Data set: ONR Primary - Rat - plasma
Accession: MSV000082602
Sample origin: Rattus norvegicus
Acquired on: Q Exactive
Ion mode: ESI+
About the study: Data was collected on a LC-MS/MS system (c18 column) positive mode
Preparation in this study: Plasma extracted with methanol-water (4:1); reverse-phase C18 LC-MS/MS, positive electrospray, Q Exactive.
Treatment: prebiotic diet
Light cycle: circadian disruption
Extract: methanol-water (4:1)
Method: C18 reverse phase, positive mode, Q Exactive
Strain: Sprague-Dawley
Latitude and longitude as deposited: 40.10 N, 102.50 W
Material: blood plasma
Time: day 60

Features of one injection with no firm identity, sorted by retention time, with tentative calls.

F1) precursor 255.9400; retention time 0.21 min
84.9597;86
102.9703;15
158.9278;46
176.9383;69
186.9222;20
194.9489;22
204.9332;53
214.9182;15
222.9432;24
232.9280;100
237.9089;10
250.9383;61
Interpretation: Reads as inorganic or metal-containing ion. Estimated probability 0.80.

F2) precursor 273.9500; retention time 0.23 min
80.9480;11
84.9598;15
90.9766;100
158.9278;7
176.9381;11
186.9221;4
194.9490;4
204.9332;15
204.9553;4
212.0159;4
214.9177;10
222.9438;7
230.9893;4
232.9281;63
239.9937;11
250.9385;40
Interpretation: Reads as inorganic or metal-containing ion. Estimated probability 0.80.

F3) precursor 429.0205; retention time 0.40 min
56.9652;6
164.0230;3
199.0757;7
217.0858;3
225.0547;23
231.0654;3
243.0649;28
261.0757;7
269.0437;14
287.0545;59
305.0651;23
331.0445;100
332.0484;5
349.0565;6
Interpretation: Neutral losses: H3PO4 to 331.0445. Formula candidates: C16H14O12P+, score 0.17.

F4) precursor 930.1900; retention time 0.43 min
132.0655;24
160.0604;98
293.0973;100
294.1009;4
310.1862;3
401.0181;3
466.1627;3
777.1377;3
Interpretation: Small ions: 160.0604 C6H10NO4+, 132.0655 C5H10NO3+.

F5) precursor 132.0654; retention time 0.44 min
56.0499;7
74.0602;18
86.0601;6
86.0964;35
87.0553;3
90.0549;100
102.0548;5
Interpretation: [M+H]+ of C5H9NO3; best candidate, uncertain: N-acetylalanine, CC(=O)NC(C)C(=O)O. Class: Carboxylic acids and derivatives. Estimated probability 0.51.
Structure candidates for C5H9NO3 [M+H]+, most likely first: N-acetylalanine, CC(=O)NC(C)C(=O)O (51%); other (49%)
Peak assignments: 102.0548 C4H8NO2+ (loss of CH2O); 90.0549 C3H8NO2+ (loss of C2H2O); 86.0601 C4H8NO+ (loss of CH2O2); 74.0602 C3H8NO+ (loss of C2H2O2); 56.0499 C3H6N+ (loss of C2H4O3)

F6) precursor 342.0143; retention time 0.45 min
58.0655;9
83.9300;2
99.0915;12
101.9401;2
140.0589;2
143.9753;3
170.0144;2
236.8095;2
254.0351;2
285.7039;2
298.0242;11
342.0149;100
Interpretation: Neutral losses: CO2 to 298.0242. Small ions: 99.0915 C5H11N2+, 58.0655 C3H8N+.

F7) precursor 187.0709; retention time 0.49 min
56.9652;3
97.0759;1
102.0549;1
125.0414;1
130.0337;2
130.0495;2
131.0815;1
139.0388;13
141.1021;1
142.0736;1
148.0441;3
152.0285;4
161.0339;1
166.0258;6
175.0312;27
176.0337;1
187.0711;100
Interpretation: Tentative composition C7H11N2O4+. This ion alone may not settle the call.

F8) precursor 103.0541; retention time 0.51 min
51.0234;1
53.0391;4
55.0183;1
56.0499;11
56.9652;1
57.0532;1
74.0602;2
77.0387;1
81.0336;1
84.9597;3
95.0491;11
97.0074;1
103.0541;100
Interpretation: The ion is C8H7+.

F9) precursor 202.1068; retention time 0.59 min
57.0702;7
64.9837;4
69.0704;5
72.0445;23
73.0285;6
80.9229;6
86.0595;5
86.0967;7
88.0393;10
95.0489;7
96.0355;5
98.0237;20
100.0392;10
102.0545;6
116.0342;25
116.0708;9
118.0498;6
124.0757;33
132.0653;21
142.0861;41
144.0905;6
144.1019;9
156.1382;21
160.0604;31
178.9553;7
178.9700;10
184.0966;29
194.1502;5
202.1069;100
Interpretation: [M+H-H2O]+ of C9H17NO5; best candidate, uncertain: pantothenic acid, CC(C)(CO)C(O)C(=O)NCCC(=O)O. Estimated probability 0.65.
Structure candidates for C9H17NO5 [M+H-H2O]+, most likely first: pantothenic acid, CC(C)(CO)C(O)C(=O)NCCC(=O)O (65%); other (35%)
Peak assignments: 202.1069 C9H16NO4+ precursor; 184.0966 C9H14NO3+ (loss of H2O); 160.0604 C6H10NO4+ (loss of C3H6); 144.1019 C7H14NO2+ (loss of C2H2O2); 142.0861 C7H12NO2+ (loss of C2H4O2); 132.0653 C5H10NO3+ (loss of C4H6O); 124.0757 C7H10NO+ (loss of C2H6O3); 118.0498 C4H8NO3+ (loss of C5H8O); 116.0708 C5H10NO2+ (loss of C4H6O2); 116.0342 C4H6NO3+ (loss of C5H10O); 102.0545 C4H8NO2+; 100.0392 C4H6NO2+; 98.0237 C4H4NO2+; 95.0489 C6H7O+; 88.0393 C3H6NO2+; 86.0967 C5H12N+; 86.0595 C4H8NO+; 73.0285 C3H5O2+; 72.0445 C3H6NO+; 69.0704 C5H9+; 57.0702 C4H9+

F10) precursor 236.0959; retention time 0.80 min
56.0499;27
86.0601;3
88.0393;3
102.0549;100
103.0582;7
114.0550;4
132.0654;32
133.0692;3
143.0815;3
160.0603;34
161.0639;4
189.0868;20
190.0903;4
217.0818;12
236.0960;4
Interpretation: [M+H]+ of C8H14N2O6; best candidate, uncertain: Ethylenediaminetriacetic acid, O=C(O)CNCCN(CC(=O)O)CC(=O)O. Class: Carboxylic acids and derivatives. What was isolated is the M+1 isotope of that ion. Estimated probability 0.66.

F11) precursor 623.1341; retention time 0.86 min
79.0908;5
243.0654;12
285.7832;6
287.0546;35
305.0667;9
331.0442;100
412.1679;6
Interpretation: Formula candidates: C38H23O9+, score 0.36; C29H28NaO14+, score 0.27.

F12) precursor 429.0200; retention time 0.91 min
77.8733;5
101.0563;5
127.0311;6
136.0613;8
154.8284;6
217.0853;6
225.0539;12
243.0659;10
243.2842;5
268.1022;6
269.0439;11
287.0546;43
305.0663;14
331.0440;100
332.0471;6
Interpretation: Neutral losses: H3PO4 to 331.0440. Formula candidates: C16H14O12P+, score 0.10.

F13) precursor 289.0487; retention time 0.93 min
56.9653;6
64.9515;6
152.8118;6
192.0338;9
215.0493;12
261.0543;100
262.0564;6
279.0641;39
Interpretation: Tentative composition C18H9O4+. This scan alone may not settle the call. Estimated probability 0.70.
Peak assignments: 261.0543 C17H9O3+ (loss of CO)

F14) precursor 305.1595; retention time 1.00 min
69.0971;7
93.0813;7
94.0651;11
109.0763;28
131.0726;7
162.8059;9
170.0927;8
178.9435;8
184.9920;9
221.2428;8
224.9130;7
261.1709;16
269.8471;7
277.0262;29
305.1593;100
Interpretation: Neutral losses: CO2 to 261.1709. Small ions: 109.0763 C6H9N2+, 94.0651 C6H8N+.

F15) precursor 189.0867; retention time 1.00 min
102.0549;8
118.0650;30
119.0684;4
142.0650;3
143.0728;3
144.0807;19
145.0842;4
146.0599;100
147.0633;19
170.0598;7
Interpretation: Tentative composition C7H13N2O4+. May be an in-source fragment. Some main peaks are unassigned, so the spectrum may be mixed.

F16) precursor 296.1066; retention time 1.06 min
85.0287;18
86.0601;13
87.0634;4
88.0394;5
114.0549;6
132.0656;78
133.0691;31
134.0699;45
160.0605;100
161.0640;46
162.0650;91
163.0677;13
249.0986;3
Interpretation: Small ions: 132.0656 C5H10NO3+, 114.0549 C5H8NO2+, 88.0394 C3H6NO2+, 86.0601 C4H8NO+, 85.0287 C4H5O2+.
